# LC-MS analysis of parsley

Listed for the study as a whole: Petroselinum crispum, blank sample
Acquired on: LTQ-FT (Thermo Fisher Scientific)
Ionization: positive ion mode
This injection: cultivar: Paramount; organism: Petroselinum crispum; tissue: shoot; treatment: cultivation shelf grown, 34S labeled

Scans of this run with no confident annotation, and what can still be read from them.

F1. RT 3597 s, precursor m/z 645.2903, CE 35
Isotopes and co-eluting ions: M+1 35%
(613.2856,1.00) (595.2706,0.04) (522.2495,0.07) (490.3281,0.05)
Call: Formula candidates: C36H42FN4O4S+ (score 0.18, explains 96%). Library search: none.

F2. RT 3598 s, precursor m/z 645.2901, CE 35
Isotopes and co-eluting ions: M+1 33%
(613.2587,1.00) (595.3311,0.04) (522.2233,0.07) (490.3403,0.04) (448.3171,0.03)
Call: Formula: undetermined. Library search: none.

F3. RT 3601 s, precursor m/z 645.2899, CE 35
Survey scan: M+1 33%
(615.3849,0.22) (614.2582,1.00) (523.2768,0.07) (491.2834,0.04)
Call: Formula candidates: C36H42FN4O4S+ (score 0.18, explains 76%). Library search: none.

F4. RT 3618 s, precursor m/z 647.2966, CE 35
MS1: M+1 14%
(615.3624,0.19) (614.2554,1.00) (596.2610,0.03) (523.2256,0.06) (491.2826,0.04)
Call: Formula: undetermined. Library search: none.

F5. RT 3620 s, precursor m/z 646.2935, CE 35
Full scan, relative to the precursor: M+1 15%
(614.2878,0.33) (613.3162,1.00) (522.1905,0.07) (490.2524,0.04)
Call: Formula candidates: C37H45FN3O2S2+ (score 0.13, explains 81%). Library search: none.

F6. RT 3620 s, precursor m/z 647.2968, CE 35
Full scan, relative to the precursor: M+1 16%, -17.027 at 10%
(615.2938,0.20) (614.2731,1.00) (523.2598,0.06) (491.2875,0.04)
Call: Formula candidates: C36H43N2O9+ (score 0.09, explains 73%). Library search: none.

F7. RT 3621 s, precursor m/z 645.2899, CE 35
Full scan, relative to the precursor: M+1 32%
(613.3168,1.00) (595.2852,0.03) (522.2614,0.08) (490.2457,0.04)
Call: Formula candidates: C36H42FN4O4S+ (score 0.17, explains 95%). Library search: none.

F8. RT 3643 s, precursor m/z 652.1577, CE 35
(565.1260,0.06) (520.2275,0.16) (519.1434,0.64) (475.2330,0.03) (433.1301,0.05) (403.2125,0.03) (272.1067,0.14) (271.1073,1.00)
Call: Ion formula probably C29H31O17+. The selected precursor is its M+1 isotope peak.

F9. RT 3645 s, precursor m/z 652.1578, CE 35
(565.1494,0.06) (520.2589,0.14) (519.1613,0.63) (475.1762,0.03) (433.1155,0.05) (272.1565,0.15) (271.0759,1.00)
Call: Ion formula probably C29H31O17+. The selected precursor is its M+1 isotope peak.

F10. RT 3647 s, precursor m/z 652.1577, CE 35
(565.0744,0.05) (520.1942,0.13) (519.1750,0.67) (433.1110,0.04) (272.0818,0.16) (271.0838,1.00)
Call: Ion formula probably C29H31O17+. The selected precursor is its M+1 isotope peak.

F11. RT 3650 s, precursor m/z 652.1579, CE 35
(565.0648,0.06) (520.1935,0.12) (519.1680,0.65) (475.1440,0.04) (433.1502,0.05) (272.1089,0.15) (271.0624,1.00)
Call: Ion formula probably C29H31O17+. The selected precursor is its M+1 isotope peak.

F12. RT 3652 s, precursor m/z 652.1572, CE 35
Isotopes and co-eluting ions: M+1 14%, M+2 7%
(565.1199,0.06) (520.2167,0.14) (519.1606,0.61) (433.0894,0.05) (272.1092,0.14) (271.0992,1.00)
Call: Ion formula probably C29H31O17+. The selected precursor is its M+1 isotope peak.

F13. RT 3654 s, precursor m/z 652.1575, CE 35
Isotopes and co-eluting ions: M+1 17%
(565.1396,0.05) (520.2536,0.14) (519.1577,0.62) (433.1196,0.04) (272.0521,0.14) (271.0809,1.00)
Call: Composition C29H31O17+; not identified further. The selected precursor is its M+1 isotope peak.

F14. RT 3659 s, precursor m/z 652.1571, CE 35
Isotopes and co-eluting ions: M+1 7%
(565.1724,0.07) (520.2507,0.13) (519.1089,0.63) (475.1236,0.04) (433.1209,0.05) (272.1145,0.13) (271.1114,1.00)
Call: Ion formula probably C29H31O17+. The selected precursor is its M+1 isotope peak.

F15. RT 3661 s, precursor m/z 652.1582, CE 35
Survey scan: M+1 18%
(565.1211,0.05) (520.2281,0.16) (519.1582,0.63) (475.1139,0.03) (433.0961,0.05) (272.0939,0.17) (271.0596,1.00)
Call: Composition C29H31O17+; not identified further. The selected precursor is its M+1 isotope peak.

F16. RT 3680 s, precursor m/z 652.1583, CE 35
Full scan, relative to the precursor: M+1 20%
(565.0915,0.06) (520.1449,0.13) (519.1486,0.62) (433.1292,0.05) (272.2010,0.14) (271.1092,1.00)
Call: Formula candidates: C20H35N3O19P+ (score 0.38, explains 90%). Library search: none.

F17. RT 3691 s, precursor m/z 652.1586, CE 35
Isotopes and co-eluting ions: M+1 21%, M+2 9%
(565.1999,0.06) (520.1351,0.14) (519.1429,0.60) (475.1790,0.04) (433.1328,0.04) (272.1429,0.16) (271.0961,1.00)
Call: Composition C29H31O17+; not identified further. The selected precursor is its M+1 isotope peak.

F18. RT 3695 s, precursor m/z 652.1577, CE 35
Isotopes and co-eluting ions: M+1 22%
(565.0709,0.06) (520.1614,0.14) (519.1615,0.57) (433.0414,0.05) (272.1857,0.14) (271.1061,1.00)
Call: Composition C29H31O17+; not identified further. The selected precursor is its M+1 isotope peak.

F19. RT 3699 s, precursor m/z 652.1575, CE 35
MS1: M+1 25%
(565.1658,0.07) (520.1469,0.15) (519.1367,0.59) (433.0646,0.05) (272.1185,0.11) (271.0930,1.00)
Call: Composition C29H31O17+; not identified further. The selected precursor is its M+1 isotope peak.

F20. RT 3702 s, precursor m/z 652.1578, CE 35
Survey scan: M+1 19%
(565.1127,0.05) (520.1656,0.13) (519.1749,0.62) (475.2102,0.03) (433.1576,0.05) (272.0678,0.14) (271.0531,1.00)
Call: Composition C29H31O17+; not identified further. The selected precursor is its M+1 isotope peak.

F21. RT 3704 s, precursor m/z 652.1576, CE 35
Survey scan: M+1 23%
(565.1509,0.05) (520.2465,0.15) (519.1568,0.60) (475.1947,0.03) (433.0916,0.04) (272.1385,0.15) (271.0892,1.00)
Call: Composition C29H31O17+; not identified further. The selected precursor is its M+1 isotope peak.

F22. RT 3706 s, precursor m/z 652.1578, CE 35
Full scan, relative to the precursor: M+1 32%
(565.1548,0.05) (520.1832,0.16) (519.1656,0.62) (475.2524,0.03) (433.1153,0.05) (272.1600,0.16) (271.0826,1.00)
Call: Composition C29H31O17+; not identified further. The selected precursor is its M+1 isotope peak.
